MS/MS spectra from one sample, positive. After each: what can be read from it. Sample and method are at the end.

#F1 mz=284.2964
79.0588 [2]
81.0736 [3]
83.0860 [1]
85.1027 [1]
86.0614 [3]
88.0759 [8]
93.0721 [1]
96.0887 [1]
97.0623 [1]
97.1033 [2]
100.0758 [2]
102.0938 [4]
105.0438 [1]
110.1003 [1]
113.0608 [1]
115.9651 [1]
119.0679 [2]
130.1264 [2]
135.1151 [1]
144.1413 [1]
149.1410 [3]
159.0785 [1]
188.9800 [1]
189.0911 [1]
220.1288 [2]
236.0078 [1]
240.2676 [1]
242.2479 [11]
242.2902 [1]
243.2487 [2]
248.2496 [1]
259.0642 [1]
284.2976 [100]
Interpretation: Ion C18H38NO+, likely [M+H]+ of C18H37NO; structure open. Retention time: 245 s.

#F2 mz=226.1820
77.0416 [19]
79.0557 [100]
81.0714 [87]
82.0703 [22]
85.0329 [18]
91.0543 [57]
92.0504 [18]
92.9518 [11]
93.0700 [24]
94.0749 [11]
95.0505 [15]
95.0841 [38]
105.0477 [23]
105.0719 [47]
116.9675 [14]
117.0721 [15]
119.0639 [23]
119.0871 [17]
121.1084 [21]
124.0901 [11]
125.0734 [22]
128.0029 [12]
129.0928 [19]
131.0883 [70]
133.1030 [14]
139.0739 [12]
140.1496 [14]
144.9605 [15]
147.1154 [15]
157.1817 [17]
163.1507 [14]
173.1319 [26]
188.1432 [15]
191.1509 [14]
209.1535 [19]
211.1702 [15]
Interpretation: Composition C13H24NO2+; not identified further. This scan alone may not settle the call. Retention time: 247 s.

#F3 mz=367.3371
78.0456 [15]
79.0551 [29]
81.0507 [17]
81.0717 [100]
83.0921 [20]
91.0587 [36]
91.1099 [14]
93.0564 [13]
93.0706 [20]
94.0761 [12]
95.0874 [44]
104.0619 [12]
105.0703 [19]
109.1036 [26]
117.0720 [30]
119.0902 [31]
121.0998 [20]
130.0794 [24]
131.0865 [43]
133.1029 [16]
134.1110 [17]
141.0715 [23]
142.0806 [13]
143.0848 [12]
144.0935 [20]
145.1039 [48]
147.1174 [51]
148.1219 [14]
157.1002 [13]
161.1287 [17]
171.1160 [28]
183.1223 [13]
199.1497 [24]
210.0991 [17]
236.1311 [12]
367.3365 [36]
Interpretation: Tentative composition C27H43+. Much of the strong signal is not assigned to this ion. Retention time: 253 s.

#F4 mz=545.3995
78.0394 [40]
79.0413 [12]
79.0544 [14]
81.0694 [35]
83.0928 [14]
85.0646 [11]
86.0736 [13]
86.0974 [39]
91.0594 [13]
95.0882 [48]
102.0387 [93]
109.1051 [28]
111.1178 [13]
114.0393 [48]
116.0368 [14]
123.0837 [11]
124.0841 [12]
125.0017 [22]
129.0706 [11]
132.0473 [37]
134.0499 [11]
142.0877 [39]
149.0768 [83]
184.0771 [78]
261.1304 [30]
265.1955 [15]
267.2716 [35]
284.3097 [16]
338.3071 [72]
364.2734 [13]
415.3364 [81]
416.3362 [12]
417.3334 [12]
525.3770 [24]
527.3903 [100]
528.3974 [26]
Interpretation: Precursor loses H2O to 527.3903. Low-mass fragments fit 142.0877 C7H12NO2+, 129.0706 C10H9+, 111.1178 C8H15+, 86.0974 C5H12N+, 79.0544 C6H7+. Retention time: 253 s.

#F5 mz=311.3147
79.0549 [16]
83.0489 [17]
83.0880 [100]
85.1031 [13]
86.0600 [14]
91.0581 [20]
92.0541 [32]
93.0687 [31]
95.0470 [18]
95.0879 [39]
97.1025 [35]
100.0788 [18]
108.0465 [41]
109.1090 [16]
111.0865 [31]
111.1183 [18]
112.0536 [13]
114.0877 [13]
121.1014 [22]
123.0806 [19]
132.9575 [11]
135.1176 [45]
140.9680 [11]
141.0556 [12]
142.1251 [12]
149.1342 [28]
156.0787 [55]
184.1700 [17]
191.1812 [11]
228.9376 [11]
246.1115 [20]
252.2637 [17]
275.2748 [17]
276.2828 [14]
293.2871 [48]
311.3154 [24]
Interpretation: Low-mass fragments fit 111.1183 C8H15+, 97.1025 C7H13+, 86.0600 C4H8NO+, 79.0549 C6H7+. Retention time: 255 s.

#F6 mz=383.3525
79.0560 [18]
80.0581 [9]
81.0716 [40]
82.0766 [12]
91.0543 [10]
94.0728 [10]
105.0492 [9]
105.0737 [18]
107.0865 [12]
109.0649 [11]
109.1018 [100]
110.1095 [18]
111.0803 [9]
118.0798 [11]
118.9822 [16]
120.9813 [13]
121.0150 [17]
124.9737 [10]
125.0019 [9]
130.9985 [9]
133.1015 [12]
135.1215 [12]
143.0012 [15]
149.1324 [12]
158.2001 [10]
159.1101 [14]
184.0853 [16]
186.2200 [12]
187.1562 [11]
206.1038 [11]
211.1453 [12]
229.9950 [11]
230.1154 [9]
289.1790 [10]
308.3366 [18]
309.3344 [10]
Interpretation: Tentative composition C24H47O3+. Retention time: 256 s.

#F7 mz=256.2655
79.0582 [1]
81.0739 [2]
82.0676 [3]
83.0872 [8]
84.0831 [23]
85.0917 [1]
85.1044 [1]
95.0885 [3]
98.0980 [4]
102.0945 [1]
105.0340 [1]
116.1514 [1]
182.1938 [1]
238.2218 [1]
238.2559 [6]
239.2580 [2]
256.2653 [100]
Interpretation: Composition C16H34NO+; not identified further. This scan alone may not settle the call. Retention time: 257 s.

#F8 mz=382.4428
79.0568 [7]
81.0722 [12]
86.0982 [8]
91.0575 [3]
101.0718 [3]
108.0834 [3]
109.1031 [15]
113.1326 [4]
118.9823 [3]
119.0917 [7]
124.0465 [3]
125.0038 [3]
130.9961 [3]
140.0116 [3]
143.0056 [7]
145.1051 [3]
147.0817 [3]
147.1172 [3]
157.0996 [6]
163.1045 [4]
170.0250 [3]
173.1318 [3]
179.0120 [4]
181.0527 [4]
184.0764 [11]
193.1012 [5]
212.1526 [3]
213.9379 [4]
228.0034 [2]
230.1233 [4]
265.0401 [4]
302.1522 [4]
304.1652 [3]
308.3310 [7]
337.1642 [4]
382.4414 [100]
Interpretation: Low-mass fragments fit 147.1172 C11H15+, 113.1326 C8H17+, 101.0718 C4H9N2O+. Retention time: 258 s.

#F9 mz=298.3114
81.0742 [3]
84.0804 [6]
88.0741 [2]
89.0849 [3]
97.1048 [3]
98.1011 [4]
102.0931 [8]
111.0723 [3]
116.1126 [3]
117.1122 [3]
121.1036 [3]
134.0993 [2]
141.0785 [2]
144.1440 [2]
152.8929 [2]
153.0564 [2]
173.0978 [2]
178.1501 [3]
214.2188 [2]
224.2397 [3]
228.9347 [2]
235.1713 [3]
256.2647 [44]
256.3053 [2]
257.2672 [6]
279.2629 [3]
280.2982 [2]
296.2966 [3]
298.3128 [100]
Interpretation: Ion C19H40NO+, likely [M+H]+ of C19H39NO; structure open. Retention time: 261 s.
Ranked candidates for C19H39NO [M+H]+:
- Hexadecanoic acid propylamide, CCCCCCCCCCCCCCCC(=O)NCCC (0.19)
- Palmitoylisopropylamide, CCCCCCCCCCCCCCCC(=O)NC(C)C (0.04)
- none of these (0.77)

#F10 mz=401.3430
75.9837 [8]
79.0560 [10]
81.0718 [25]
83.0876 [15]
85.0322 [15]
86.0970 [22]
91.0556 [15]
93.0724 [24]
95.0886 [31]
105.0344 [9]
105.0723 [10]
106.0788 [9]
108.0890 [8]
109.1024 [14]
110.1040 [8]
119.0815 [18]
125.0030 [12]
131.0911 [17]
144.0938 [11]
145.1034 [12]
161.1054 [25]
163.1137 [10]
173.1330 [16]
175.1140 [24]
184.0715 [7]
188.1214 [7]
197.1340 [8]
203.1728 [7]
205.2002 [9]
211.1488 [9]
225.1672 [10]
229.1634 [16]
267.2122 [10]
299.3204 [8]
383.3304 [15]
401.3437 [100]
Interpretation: Precursor loses H2O to 383.3304. Low-mass fragments fit 173.1330 C13H17+, 109.1024 C8H13+, 86.0970 C5H12N+. Retention time: 261 s.

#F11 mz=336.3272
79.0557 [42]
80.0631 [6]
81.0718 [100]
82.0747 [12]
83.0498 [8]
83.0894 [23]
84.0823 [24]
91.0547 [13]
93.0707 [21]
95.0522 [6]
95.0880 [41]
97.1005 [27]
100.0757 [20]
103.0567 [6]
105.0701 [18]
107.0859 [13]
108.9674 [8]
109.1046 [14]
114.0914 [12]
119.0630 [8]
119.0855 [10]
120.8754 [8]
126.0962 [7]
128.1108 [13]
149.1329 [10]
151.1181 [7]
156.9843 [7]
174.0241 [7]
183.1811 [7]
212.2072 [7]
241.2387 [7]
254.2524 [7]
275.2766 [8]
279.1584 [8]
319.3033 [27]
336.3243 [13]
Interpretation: Main product ions: 105.0701 C8H9+, 100.0757 C5H10NO+, 97.1005 C7H13+, 93.0707 C7H9+, 84.0823 C5H10N+, 79.0557 C6H7+. Tentative composition C22H42NO+. Retention time: 262 s.

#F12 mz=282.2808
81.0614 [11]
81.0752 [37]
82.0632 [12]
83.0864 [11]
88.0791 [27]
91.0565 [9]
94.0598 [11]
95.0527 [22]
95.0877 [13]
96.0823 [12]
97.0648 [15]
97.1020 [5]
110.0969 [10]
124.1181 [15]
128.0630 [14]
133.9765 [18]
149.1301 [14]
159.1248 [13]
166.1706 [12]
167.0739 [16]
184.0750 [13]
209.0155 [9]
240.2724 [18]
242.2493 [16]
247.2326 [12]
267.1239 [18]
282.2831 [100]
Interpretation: Low-mass fragments fit 110.0969 C7H12N+, 97.1020 C7H13+, 96.0823 C6H10N+, 83.0864 C6H11+. Retention time: 268 s.

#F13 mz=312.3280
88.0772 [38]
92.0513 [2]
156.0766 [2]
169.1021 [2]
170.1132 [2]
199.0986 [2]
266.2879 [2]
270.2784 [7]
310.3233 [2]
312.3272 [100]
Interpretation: Composition C20H42NO+; not identified further. This scan alone may not settle the call. Retention time: 271 s.

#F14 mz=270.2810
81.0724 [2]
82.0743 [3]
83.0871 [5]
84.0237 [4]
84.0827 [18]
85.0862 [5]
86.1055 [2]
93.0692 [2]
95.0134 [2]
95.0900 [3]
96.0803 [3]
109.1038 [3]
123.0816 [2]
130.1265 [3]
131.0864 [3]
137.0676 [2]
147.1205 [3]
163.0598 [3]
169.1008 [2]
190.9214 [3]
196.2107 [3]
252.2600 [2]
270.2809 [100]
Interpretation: Tentative composition C17H36NO+. This scan alone may not settle the call. Retention time: 272 s.

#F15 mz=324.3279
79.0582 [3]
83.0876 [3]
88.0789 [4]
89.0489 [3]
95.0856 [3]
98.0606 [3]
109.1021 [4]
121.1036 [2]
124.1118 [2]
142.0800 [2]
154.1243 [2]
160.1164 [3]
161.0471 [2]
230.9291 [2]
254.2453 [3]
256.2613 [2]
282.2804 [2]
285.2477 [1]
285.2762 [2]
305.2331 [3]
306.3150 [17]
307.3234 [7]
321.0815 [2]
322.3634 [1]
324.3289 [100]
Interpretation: Tentative composition C21H42NO+. This scan alone may not settle the call. Retention time: 273 s.

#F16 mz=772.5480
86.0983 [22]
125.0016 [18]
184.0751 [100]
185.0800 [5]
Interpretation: Likely the lipid PC 34:3;O (C42H78NO9P, [M+H]+). Retention time: 280 s.

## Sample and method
Sample origin: Mus musculus
Acquired on: maXis
Health: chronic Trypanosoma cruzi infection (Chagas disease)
Material: heart tissue
Dataset: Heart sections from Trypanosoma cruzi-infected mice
